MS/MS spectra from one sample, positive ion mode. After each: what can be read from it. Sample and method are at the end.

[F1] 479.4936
57.0704|2.0
58.0659|100.0 <C3H8N+>
60.0816|3.1
71.0860|4.7 <C5H11+>
81.0704|3.4
83.0858|3.9
85.1017|4.3 <C6H13+>
92.0194|9.1
92.0250|3.8
95.0861|3.1
109.1017|2.4
119.0851|2.6
135.0800|2.5
140.1432|62.5 <C9H18N+>
149.0233|2.3
159.0275|60.1
174.1490|3.2
366.3731|2.9
439.3025|22.5
441.3272|2.5
460.5432|2.4
479.4935|58.2 <C31H63N2O+ (precursor)>
Call: Tentative composition C31H63N2O+. This spectrum alone may not be enough to confirm it. Estimated probability 0.70. Retention 8.1 min.
Candidates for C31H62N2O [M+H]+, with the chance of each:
- CCCCCCCCCCCCCCCCCCCCCC(=O)NC1CC(C)(C)NC(C)(C)C1 (in silico) 12%
- not listed 88%

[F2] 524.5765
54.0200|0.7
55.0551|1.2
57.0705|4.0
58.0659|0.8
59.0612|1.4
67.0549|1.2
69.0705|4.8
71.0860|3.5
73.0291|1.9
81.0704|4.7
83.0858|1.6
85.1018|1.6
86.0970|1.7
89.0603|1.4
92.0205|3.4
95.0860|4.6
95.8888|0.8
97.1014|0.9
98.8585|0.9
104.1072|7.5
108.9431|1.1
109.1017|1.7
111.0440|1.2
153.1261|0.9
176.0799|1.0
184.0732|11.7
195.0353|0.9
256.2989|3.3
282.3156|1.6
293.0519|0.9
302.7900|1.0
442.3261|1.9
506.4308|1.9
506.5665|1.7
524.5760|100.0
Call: By mass alone: 111.0440 C6H7O2+, 109.1017 C8H13+, 104.1072 C5H14NO+, 97.1014 C7H13+, 95.0860 C7H11+, 89.0603 C4H9O2+, 86.0970 C5H12N+, 85.1018 C6H13+, 83.0858 C6H11+, 81.0704 C6H9+, 73.0291 C3H5O2+, 71.0860 C5H11+, 69.0705 C5H9+. Often a marker: 104.1072 (choline); isomers are possible. Retention 8.1 min.

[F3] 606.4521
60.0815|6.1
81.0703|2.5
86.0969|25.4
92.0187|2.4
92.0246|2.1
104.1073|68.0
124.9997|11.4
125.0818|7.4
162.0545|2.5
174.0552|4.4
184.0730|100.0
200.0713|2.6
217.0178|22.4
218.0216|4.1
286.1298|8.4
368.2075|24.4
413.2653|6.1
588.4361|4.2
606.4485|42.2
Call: By mass alone: 104.1073 C5H14NO+, 86.0969 C5H12N+. Often a marker: 104.1073 (choline); isomers are possible. Retention 8.2 min.

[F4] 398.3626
55.0549|4.5 <C4H7+>
57.0707|4.9 <C4H9+>
69.0704|4.3 <C5H9+>
71.0862|4.0 <C5H11+>
72.0814|100.0 <C4H10N+>
81.0704|5.3 <C6H9+>
83.0860|4.2 <C6H11+>
92.0229|2.1
95.0860|10.9 <C7H11+>
97.1016|5.9 <C7H13+>
109.1012|5.9 <C8H13+>
118.0863|58.4 <C5H12NO2+>
132.1017|14.1 <C6H14NO2+>
323.3295|5.7
352.3557|2.0
366.3372|2.4
398.3629|9.5 <C24H48NO3+ (precursor)>
Call: Tentatively 2-(octadecanoylamino)hexanoic acid, CCCCCCCCCCCCCCCCCC(=O)NC(CCCC)C(=O)O or a related isomer (C24H47NO3, [M+H]+). Class: Carboxylic acids and derivatives. Estimated probability 0.52. Retention 8.2 min.

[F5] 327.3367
55.0550|0.6
57.0706|12.1 <C4H9+>
60.0813|0.7 <C3H10N+>
69.0702|0.6 <C5H9+>
71.0862|12.7 <C5H11+>
72.0448|0.6 <C3H6NO+>
75.0558|4.2 <C2H7N2O+>
81.0702|0.5
83.0859|0.7 <C6H11+>
85.1017|6.2 <C6H13+>
88.0760|2.4 <C4H10NO+>
89.0600|0.7
95.0855|0.6
98.9844|5.3
102.0912|0.8 <C5H12NO+>
116.1072|0.9 <C6H14NO+>
130.1223|0.9 <C7H16NO+>
283.3182|2.1
284.2941|7.6
284.3304|14.7
285.2978|2.6
285.3340|0.8
327.3372|100.0 <C20H43N2O+ (precursor)>
Call: C20H43N2O+; most likely C20H42N2O as [M+H]+. No structure assigned. Class: Organic carbonic acids and derivatives. Estimated probability 0.97. Retention 8.1 min.
Candidates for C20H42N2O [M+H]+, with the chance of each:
- 1-methyl-1-octadecylurea, CCCCCCCCCCCCCCCCCCN(C)C(N)=O 8%
- nonadecylurea, CCCCCCCCCCCCCCCCCCCNC(N)=O 3%
- not listed 89%

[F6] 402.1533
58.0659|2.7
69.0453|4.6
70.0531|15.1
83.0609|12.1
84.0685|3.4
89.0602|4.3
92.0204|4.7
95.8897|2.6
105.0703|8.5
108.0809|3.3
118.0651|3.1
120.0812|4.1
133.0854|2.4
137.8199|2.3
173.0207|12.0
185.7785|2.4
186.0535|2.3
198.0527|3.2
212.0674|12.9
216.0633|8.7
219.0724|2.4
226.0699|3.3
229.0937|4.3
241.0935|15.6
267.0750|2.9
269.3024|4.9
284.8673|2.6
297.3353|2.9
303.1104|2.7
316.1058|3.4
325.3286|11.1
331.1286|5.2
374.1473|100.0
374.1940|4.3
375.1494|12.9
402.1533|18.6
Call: By mass alone: 105.0703 C8H9+, 83.0609 C4H7N2+. Retention 8.1 min.

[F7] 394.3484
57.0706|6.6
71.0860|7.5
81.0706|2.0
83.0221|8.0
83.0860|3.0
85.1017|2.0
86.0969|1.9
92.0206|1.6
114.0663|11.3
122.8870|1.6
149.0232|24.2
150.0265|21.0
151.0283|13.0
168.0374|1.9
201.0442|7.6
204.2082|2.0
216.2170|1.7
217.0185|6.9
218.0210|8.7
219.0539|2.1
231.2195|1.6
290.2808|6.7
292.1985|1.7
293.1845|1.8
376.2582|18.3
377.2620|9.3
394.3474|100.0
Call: By mass alone: 114.0663 C4H8N3O+, 86.0969 C5H12N+, 85.1017 C6H13+, 83.0860 C6H11+, 71.0860 C5H11+. Retention 8.0 min.

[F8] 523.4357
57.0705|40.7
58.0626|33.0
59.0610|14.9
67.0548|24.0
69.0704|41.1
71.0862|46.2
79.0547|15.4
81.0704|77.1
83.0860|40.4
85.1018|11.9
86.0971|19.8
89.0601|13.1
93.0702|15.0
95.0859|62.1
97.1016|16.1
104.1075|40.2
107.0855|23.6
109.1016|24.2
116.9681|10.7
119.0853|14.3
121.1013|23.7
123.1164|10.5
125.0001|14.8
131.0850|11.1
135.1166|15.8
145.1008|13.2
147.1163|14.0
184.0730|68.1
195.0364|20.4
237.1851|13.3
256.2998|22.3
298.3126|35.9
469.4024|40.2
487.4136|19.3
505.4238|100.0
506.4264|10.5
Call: By mass alone: 121.1013 C9H13+, 109.1016 C8H13+, 107.0855 C8H11+, 104.1075 C5H14NO+, 97.1016 C7H13+, 95.0859 C7H11+, 93.0702 C7H9+, 89.0601 C4H9O2+, 86.0971 C5H12N+, 85.1018 C6H13+, 83.0860 C6H11+, 81.0704 C6H9+, 79.0547 C6H7+, 69.0704 C5H9+, 67.0548 C5H7+, 59.0610 C2H7N2+. Often a marker: 104.1075 (choline); isomers are possible. Retention 8.2 min.

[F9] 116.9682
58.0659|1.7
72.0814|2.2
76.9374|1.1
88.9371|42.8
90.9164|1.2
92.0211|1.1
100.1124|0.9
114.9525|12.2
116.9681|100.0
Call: Reads as inorganic or metal-containing ion. Estimated probability 0.80. Retention 8.1 min.

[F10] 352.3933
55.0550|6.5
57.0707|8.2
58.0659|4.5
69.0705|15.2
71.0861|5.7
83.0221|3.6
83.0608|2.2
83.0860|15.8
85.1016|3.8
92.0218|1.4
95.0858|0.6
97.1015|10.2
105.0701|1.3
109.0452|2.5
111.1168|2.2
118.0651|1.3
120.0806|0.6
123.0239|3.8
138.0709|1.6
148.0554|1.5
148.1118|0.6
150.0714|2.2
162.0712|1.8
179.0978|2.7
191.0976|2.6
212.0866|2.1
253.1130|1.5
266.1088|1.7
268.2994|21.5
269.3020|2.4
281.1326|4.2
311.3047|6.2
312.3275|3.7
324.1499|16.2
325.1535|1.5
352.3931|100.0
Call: C24H50N+; most likely C24H49N as [M+H]+. No structure assigned. Retention 8.0 min.

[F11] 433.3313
52.9852|2.9
57.0707|53.2 <C4H9+>
69.0707|4.4 <C5H9+>
71.0862|100.0 <C5H11+>
81.0703|7.4 <C6H9+>
85.1017|88.7 <C6H13+>
89.0602|33.7
92.0180|4.8
92.0230|13.7
94.0292|3.6
95.0859|8.7 <C7H11+>
105.0700|3.9
116.9678|7.6
119.0855|8.1 <C9H11+>
133.0865|8.5
141.1634|4.1 <C10H21+>
149.0230|82.7 <C8H5O3+>
153.1206|3.9
168.8352|3.6
178.0106|3.8
197.8918|3.6
200.1038|3.8
238.9994|15.5
301.1827|3.8
393.0378|4.7
393.3436|41.5
415.2549|9.1
416.2541|4.3
Call: C27H45O4+; most likely C27H44O4 as [M+H]+. No structure assigned. Class: Benzene and substituted derivatives. Estimated probability 0.87. Retention 8.1 min.
Candidates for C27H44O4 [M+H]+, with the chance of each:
- CC(C)CCCCCCCOC(=O)c1ccccc1C(=O)OCCCCCCC(C)C 14%
- 2-O-decyl 1-O-nonyl benzene-1,2-dicarboxylate, CCCCCCCCCCOC(=O)c1ccccc1C(=O)OCCCCCCCCC 9%
- not listed 77%

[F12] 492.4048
57.0707|51.5 <C4H9+>
59.0611|10.7
60.0815|4.7
71.0862|87.0 <C5H11+>
74.0966|2.7
79.0549|3.1
81.0706|6.3 <C6H9+>
83.0859|4.9 <C6H11+>
85.1017|100.0 <C6H13+>
92.0240|2.3
93.0703|3.2
95.0860|4.2 <C7H11+>
99.1171|13.4 <C7H15+>
100.1123|17.5
101.1158|3.2
120.0805|19.1
141.1638|22.8 <C10H21+>
149.0232|86.2 <C8H5O3+>
149.0602|3.4
150.0265|5.2
166.0858|11.9 <C9H12NO2+>
167.0335|4.3 <C8H7O4+>
289.1795|4.5
307.1896|6.0
343.6512|2.7
446.3633|3.6
447.3473|13.7 <C28H47O4+ loss of C2H7N>
492.4101|5.9 <C30H54NO4+ (precursor)>
Call: Tentatively Diundecyl phthalate, CCCCCCCCCCCOC(=O)c1ccccc1C(=O)OCCCCCCCCCCC or a related isomer (C30H50O4, [M+NH4]+). Class: Benzene and substituted derivatives. Estimated probability 0.58. Retention 8.1 min.
Candidates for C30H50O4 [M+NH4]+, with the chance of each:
- Diundecyl phthalate, CCCCCCCCCCCOC(=O)c1ccccc1C(=O)OCCCCCCCCCCC 9%
- 1-O-decyl 2-O-dodecyl benzene-1,2-dicarboxylate, CCCCCCCCCCCCOC(=O)c1ccccc1C(=O)OCCCCCCCCCC 4%
- bis(9-methyldecyl) benzene-1,2-dicarboxylate, CC(C)CCCCCCCCOC(=O)c1ccccc1C(=O)OCCCCCCCCC(C)C 3%
- not listed 84%

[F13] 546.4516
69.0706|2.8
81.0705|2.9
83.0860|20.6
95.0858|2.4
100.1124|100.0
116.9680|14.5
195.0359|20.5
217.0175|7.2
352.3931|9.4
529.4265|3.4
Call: Candidate ion formulas, none certain: C34H60NO4+, score 0.67. By mass alone: 100.1124 C6H14N+, 83.0860 C6H11+. Retention 8.1 min.

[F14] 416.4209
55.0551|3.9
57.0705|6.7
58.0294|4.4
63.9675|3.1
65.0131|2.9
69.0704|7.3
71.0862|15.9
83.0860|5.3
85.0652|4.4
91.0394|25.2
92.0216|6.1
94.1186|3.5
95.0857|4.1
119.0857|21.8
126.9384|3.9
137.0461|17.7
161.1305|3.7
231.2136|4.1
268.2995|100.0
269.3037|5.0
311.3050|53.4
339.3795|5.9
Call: By mass alone: 137.0461 C5H5N4O+, 119.0857 C9H11+, 91.0394 C3H7O3+, 83.0860 C6H11+, 69.0704 C5H9+, 57.0705 C4H9+. Retention 8.2 min.

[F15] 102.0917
53.0031|19.4
58.0659|13.5 <C3H8N+ loss of C2H4O>
59.0499|100.0 <C3H7O+ loss of C2H5N>
60.0452|18.6 <C2H6NO+ loss of C3H6>
60.0532|7.4
60.0815|3.8
61.0292|38.0
67.9898|2.7
72.0814|7.2 <C4H10N+ loss of CH2O>
74.0970|51.2 <C4H12N+ loss of CO>
84.0812|3.9
84.0892|5.8
102.0916|13.3 <C5H12NO+ (precursor)>
Call: Tentative composition C5H12NO+. Estimated probability 0.90. Retention 8.2 min.

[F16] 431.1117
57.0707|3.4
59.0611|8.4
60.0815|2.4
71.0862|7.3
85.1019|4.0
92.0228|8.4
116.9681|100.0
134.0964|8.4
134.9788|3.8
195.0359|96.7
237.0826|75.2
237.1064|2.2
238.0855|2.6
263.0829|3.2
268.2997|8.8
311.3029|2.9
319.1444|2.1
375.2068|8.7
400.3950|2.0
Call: By mass alone: 134.0964 C9H12N+, 71.0862 C5H11+. Retention 8.2 min.

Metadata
Organism: Homo sapiens
Instrument: Q-Exactive MS
Study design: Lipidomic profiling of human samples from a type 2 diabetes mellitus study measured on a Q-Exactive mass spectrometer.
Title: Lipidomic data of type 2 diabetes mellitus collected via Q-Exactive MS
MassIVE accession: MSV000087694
